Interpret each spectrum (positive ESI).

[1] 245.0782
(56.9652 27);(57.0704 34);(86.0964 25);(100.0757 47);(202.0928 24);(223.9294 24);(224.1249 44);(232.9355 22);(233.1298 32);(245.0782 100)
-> Fragments with one fitting formula: 100.0757 C5H10NO+, 86.0964 C5H12N+, 57.0704 C4H9+. Possible markers: 86.0964 (leucine or isoleucine immonium). Formula: undetermined. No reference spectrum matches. tR 4.9 min.

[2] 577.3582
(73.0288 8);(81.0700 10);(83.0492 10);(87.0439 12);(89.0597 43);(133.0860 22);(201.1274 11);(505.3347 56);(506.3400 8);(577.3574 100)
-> Best ion formula, uncertain: C27H54NaO11+. Estimated probability 0.68. tR 4.9 min.
Candidates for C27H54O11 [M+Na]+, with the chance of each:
  CCCCCCCCOCCOCCOCCOCCOCCOCCOCCOCCOCCC(=O)O (43%)
  other (57%)

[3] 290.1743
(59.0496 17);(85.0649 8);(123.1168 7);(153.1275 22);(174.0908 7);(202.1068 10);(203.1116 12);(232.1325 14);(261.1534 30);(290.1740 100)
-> Best ion formula, uncertain: C17H24NO3+. Another ion of the same compound would help confirm this. Estimated probability 0.69. tR 4.9 min.

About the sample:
Organism: Homo sapiens
Acquired on: Q Exactive
Study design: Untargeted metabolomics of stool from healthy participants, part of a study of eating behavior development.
This injection: material: stool; extract: ethanol-water (9:1); method: C18 RP-UHPLC, Q Exactive, positive mode; clinical group: healthy
Data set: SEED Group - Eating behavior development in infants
Tags: Metabolomics
